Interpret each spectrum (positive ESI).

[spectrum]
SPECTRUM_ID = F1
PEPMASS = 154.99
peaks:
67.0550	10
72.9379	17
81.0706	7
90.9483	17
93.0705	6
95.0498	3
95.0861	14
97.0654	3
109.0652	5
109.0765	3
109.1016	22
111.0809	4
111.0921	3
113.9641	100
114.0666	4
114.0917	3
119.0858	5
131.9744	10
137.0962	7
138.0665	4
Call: No annotation. RT = 1.8 min

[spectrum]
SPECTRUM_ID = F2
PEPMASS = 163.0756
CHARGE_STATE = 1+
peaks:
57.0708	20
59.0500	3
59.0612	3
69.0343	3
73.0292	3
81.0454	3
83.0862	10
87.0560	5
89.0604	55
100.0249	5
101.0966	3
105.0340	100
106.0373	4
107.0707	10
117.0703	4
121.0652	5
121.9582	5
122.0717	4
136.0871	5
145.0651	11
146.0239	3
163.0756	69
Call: Fragments with one fitting formula: 121.0652 C8H9O+, 89.0604 C4H9O2+. Commonly read as 89.0604 (polyethylene glycol unit), though other structures fit. RT = 1.8 min

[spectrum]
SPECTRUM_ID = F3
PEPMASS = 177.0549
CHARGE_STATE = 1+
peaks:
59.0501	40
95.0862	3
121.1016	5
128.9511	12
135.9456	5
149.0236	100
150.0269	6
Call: No annotation. RT = 2.1 min

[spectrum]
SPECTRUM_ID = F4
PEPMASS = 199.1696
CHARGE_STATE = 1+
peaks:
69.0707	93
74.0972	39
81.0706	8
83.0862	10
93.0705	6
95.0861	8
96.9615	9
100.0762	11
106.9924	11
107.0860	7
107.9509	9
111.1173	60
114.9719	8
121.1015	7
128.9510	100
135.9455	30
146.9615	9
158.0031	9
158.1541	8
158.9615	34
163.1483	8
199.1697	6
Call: Fragments with one fitting formula: 158.1541 C9H20NO+, 111.1173 C8H15+, 95.0861 C7H11+. RT = 2.1 min

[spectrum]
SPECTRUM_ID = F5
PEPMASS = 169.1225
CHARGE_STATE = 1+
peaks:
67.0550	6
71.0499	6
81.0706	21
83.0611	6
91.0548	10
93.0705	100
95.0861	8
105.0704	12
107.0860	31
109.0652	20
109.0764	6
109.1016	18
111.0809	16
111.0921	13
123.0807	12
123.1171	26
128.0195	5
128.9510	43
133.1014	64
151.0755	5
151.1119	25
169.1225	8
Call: Fragments with one fitting formula: 151.1119 C10H15O+, 123.1171 C9H15+, 123.0807 C8H11O+, 111.0921 C6H11N2+, 111.0809 C7H11O+, 109.1016 C8H13+, 109.0764 C6H9N2+, 109.0652 C7H9O+, 107.0860 C8H11+, 95.0861 C7H11+, 93.0705 C7H9+. RT = 2.3 min

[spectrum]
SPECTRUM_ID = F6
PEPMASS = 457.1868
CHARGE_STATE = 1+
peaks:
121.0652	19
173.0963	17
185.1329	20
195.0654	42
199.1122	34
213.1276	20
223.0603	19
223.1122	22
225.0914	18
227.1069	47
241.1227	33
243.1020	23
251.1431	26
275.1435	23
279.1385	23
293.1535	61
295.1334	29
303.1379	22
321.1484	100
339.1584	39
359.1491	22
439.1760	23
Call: Reads as calcium adduct ion (CaC16H35NO11+). Estimated probability 0.63. RT = 2.4 min

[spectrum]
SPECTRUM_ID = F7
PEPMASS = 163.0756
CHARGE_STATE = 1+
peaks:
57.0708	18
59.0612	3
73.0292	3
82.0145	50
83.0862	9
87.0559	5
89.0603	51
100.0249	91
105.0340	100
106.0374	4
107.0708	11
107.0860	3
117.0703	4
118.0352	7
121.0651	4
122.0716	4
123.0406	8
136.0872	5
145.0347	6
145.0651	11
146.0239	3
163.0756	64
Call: Fragments with one fitting formula: 89.0603 C4H9O2+. Commonly read as 89.0603 (polyethylene glycol unit), though other structures fit. RT = 2.5 min

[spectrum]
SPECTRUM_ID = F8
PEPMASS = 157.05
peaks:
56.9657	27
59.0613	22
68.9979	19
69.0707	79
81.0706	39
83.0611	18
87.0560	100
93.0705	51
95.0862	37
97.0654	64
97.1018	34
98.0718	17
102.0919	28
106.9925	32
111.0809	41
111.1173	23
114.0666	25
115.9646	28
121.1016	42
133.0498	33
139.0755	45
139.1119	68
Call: Fragments with one fitting formula: 97.0654 C6H9O+. RT = 2.5 min

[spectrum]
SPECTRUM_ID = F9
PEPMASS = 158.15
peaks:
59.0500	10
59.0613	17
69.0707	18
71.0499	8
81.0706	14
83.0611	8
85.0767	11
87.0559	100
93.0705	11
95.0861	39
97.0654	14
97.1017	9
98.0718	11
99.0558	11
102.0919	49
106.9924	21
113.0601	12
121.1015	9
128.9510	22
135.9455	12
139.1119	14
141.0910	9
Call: Unassigned. RT = 2.6 min

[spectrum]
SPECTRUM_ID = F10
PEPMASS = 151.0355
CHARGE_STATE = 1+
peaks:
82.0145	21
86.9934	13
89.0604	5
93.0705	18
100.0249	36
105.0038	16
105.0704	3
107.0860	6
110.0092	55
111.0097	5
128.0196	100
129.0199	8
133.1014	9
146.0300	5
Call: Reads as magnesium adduct ion (MgC5H7N2O2+). Estimated probability 0.79. RT = 2.6 min

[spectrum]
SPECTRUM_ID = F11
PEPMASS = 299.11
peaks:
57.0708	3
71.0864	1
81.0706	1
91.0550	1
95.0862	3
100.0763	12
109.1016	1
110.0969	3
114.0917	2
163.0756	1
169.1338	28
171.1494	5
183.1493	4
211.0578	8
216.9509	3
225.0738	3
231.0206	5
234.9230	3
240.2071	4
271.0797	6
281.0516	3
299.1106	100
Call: Fragments with one fitting formula: 114.0917 C6H12NO+, 110.0969 C7H12N+, 95.0862 C7H11+. RT = 2.6 min

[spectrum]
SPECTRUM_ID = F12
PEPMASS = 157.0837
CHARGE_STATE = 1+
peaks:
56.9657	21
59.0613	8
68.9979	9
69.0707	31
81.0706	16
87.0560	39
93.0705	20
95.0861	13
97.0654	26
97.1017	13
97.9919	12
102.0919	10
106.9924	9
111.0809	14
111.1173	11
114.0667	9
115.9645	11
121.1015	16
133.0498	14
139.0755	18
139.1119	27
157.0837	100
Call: Fragments with one fitting formula: 114.0667 C4H8N3O+. RT = 2.6 min

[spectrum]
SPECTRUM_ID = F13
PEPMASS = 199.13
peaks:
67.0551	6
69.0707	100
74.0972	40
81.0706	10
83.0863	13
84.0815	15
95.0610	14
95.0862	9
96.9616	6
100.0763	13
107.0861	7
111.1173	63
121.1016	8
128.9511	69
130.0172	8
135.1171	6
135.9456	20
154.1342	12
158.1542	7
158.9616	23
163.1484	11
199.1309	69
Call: Fragments with one fitting formula: 154.1342 C8H16N3+. RT = 2.6 min

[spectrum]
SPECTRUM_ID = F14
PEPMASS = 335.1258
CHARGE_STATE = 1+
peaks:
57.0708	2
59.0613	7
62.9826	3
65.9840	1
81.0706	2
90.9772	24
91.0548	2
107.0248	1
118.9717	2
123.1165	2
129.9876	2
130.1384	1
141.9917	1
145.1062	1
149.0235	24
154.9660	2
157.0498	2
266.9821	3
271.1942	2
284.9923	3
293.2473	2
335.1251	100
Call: Fragments with one fitting formula: 157.0498 C7H9O4+, 91.0548 C7H7+. RT = 2.6 min

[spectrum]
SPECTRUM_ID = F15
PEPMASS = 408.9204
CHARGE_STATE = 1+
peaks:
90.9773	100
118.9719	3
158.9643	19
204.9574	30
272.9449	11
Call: Reads as inorganic or metal-containing ion. Estimated probability 0.80. RT = 2.6 min

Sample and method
Species: Aspergillus terreus
Instrument: Q Exactive
Data set: FAC-MS A terreus
